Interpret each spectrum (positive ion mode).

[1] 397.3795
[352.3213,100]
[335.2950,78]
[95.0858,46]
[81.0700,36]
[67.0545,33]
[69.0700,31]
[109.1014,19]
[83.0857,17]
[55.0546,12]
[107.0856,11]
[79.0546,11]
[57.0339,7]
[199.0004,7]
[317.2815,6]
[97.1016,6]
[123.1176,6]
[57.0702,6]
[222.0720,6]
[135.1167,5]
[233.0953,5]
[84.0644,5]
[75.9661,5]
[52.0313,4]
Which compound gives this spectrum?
Mass differences fit C2H7N to 352.3213. Low-mass fragments fit 135.1167 C10H15+, 109.1014 C8H13+, 107.0856 C8H11+, 97.1016 C7H13+, 95.0858 C7H11+, 83.0857 C6H11+, 81.0700 C6H9+, 79.0546 C6H7+, 69.0700 C5H9+, 67.0545 C5H7+, 57.0702 C4H9+, 57.0339 C3H5O+, 55.0546 C4H7+. Formula candidates: C24H49N2O2+, score 0.41. Retention time: 8.3 min.

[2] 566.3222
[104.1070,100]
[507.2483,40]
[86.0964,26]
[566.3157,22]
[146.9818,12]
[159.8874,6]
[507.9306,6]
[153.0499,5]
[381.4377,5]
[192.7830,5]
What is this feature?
A weak lead: LPC 20:4, C28H50NO7P, [M+Na]+. Retention time: 7.3 min.
Peak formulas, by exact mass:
- 86.0964 C5H12N+
- 104.1070 C5H14NO+
- 146.9818 C2H5NaO4P+
- 507.2483 C25H41NaO7P+ loss of C3H9N
- 566.3157 C28H50NNaO7P+ precursor

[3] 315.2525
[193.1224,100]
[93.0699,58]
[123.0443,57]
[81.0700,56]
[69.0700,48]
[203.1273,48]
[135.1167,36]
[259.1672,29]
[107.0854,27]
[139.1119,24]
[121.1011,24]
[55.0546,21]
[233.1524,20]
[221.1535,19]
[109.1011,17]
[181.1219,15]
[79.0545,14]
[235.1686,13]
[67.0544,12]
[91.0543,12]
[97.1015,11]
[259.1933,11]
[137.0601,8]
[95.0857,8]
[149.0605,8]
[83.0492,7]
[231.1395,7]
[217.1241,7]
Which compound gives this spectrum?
Ion formula probably C18H35O4+. Retention time: 8.4 min.
Peak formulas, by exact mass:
- 55.0546 C4H7+
- 67.0544 C5H7+
- 69.0700 C5H9+
- 79.0545 C6H7+
- 81.0700 C6H9+
- 83.0492 C5H7O+
- 91.0543 C7H7+
- 93.0699 C7H9+
- 95.0857 C7H11+
- 97.1015 C7H13+
- 107.0854 C8H11+
- 109.1011 C8H13+
- 121.1011 C9H13+ loss of C9H22O4
- 123.0443 C7H7O2+ loss of C11H28O2
- 135.1167 C10H15+ loss of C8H20O4
- 137.0601 C8H9O2+ loss of C10H26O2
- 139.1119 C9H15O+ loss of C9H20O3
- 203.1273 C10H19O4+ loss of C8H16
- 235.1686 C15H23O2+ loss of C3H12O2

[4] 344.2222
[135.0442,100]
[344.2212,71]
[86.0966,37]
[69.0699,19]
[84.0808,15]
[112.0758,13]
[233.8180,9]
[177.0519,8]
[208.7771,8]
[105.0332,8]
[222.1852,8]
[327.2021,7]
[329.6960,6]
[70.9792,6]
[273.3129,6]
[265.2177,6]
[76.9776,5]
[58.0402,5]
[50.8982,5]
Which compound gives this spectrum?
Tentatively Piperolein B, O=C(CCCCCCC=Cc1ccc2c(c1)OCO2)N1CCCCC1 (C21H29NO3, [M+H]+). Retention time: 7.5 min.
Possible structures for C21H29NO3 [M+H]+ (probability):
- Piperolein B, O=C(CCCCCCC=Cc1ccc2c(c1)OCO2)N1CCCCC1 0.55
- something else 0.45
Peak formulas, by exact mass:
- 69.0699 C5H9+
- 84.0808 C5H10N+
- 86.0966 C5H12N+
- 105.0332 C7H5O+
- 112.0758 C6H10NO+
- 135.0442 C8H7O2+
- 222.1852 C14H24NO+ loss of C7H6O2
- 344.2212 C21H30NO3+ precursor

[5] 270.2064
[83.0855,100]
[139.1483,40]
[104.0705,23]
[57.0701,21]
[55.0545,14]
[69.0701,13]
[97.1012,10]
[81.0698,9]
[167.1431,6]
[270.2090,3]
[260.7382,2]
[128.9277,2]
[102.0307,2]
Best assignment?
Likely N-[(Ethoxycarbonyl)methyl)-p-menthane-3-carboxamide, CCOC(=O)CNC(=O)C1CC(C)CCC1C(C)C (C15H27NO3, [M+H]+). Retention time: 7.0 min.
Possible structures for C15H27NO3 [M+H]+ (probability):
- N-[(Ethoxycarbonyl)methyl)-p-menthane-3-carboxamide, CCOC(=O)CNC(=O)C1CC(C)CCC1C(C)C 0.79
- something else 0.21
Peak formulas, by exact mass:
- 55.0545 C4H7+
- 57.0701 C4H9+
- 69.0701 C5H9+
- 81.0698 C6H9+ loss of C9H19NO3
- 83.0855 C6H11+ loss of C9H17NO3
- 97.1012 C7H13+ loss of C8H15NO3
- 104.0705 C4H10NO2+ (piece *NCC(=O)OCC)
- 139.1483 C10H19+ (piece *C1CC(C)CCC1C(C)C)
- 167.1431 C11H19O+ (piece *C(=O)C1CC(C)CCC1C(C)C)
- 270.2090 C15H28NO3+ precursor

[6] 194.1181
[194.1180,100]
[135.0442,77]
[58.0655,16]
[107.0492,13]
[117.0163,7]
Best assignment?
Tentatively (4-carboxyphenyl)methyl-trimethylazanium, C[N+](C)(C)Cc1ccc(C(=O)O)cc1 (C11H16NO2, [M]+). Retention time: 8.3 min.
Possible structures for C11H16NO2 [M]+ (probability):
- (4-carboxyphenyl)methyl-trimethylazanium, C[N+](C)(C)Cc1ccc(C(=O)O)cc1 0.58
- (3-carboxyphenyl)methyl-trimethylazanium, C[N+](C)(C)Cc1cccc(C(=O)O)c1 0.06
- something else 0.36
Peak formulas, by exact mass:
- 58.0655 C3H8N+ loss of C8H8O2
- 107.0492 C7H7O+ loss of C4H9NO
- 135.0442 C8H7O2+ loss of C3H9N
- 194.1180 C11H16NO2+ precursor

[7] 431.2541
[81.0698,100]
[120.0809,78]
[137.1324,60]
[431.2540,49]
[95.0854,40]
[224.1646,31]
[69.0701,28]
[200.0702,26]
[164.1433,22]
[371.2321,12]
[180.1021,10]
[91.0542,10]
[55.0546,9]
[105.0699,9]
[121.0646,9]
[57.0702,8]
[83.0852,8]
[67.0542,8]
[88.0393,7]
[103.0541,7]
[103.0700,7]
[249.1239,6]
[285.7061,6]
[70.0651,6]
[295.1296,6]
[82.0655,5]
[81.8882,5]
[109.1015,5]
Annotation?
Tentatively COC(=O)C(Cc1ccccc1)NC(=O)C(CC(=O)O)NCC=C(C)CCC=C(C)C or a related isomer (C24H34N2O5, [M+H]+). Class: Carboxylic acids and derivatives. Retention time: 7.0 min.
Possible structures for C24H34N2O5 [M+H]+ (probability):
- COC(=O)C(Cc1ccccc1)NC(=O)C(CC(=O)O)NCC=C(C)CCC=C(C)C 0.55
- COC(=O)C(Cc1ccccc1)NC(=O)C(CC(=O)O)NC1CC2CCC1(C)C2(C)C (in silico) 0.04
- COC(=O)C(Cc1ccccc1)NC(=O)C(CC(=O)O)NC1C2(C)CCC(C2)C1(C)C (in silico) 0.03
- something else 0.38
Peak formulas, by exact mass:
- 55.0546 C4H7+
- 57.0702 C4H9+
- 67.0542 C5H7+
- 69.0701 C5H9+
- 70.0651 C4H8N+
- 81.0698 C6H9+
- 82.0655 C5H8N+
- 83.0852 C6H11+
- 88.0393 C3H6NO2+
- 91.0542 C7H7+
- 95.0854 C7H11+
- 103.0541 C8H7+
- 105.0699 C8H9+
- 109.1015 C8H13+
- 120.0809 C8H10N+
- 121.0646 C8H9O+
- 137.1324 C10H17+
- 164.1433 C11H18N+
- 180.1021 C10H14NO2+
- 200.0702 C12H10NO2+
- 224.1646 C13H22NO2+
- 249.1239 C13H17N2O3+ loss of C11H18O2
- 295.1296 C14H19N2O5+ loss of C10H16
- 371.2321 C22H31N2O3+ loss of C2H4O2
- 431.2540 C24H35N2O5+ precursor

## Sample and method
Organism: Homo sapiens
Instrument: Q Exactive
Clinical group: cystic fibrosis
Treatment: after Trikafta
Study: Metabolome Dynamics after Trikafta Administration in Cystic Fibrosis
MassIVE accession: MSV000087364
